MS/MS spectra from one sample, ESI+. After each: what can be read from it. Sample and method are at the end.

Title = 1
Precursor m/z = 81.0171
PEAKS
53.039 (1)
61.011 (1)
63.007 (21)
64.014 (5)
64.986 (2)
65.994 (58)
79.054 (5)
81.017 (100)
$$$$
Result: Neutral losses: H2O to 63.007. RT = 12.7 min

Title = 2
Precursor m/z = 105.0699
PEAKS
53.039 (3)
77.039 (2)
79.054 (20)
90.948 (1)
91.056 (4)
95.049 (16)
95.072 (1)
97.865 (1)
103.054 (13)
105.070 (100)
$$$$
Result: Composition C8H9+; not identified further. RT = 12.7 min

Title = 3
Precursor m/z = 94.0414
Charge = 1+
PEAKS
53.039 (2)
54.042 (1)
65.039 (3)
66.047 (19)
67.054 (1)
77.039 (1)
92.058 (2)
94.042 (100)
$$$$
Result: Neutral losses: CO to 66.047. Low-mass fragments fit 77.039 C6H5+, 65.039 C5H5+, 53.039 C4H5+. RT = 12.7 min

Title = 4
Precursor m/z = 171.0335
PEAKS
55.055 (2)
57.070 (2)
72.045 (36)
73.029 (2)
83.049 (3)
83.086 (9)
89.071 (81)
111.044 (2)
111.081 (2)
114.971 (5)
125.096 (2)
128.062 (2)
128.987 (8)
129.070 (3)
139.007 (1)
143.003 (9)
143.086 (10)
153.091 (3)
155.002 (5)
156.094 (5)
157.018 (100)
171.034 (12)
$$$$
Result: Probably not a sample metabolite as such: calcium adduct ion, CaC7H10NNa+. Confidence 0.72. RT = 12.7 min

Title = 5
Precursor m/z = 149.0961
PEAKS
55.018 (2) C3H3O+
65.039 (6) C5H5+
69.034 (3) C4H5O+
79.054 (5) C6H7+
81.070 (3) C6H9+
91.054 (9) C7H7+
93.034 (4) C6H5O+
93.070 (18) C7H9+
95.049 (2) C6H7O+
105.034 (10) C7H5O+
105.070 (5) C8H9+
107.049 (6) C7H7O+
107.086 (14) C8H11+
109.065 (4) C7H9O+
111.044 (3)
121.029 (44)
121.040 (7)
121.065 (28) C8H9O+
121.101 (16) C9H13+
131.049 (3)
131.086 (15) C10H11+
149.096 (100) C10H13O+ precursor
$$$$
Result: Composition C10H13O+; not identified further. Confidence 1.00. RT = 12.7 min

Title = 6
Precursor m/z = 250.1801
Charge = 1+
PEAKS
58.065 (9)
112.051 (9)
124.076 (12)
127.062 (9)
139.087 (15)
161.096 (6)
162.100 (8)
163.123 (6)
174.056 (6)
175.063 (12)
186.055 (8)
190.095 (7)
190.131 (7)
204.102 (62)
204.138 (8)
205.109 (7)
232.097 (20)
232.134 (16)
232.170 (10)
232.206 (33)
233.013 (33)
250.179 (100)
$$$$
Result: Ion formula probably C15H24NO2+. A better scan would help confirm this. RT = 12.7 min

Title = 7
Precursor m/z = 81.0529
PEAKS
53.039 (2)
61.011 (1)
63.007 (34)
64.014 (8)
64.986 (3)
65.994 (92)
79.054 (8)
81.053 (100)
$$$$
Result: Ion formula probably C5H6N+. What was isolated is the M+1 isotope of that ion. RT = 12.7 min

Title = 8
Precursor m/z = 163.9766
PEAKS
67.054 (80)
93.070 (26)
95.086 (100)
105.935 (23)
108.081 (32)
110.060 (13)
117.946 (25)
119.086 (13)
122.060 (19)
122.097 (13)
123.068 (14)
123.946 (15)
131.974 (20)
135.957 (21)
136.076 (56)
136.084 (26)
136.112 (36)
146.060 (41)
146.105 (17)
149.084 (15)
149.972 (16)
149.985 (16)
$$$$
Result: Likely inorganic or metal-containing ion. A better scan would help confirm this. Confidence 0.78. RT = 12.7 min

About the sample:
MS platform: Q Exactive HF
Preparation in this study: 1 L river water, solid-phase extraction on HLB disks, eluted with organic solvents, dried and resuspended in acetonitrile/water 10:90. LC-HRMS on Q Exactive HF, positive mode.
Material: river surface water
Extract: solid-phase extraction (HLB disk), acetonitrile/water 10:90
Setting: river, Luxembourg monitoring
Method: LC-HRMS Q Exactive HF, positive mode
Dataset: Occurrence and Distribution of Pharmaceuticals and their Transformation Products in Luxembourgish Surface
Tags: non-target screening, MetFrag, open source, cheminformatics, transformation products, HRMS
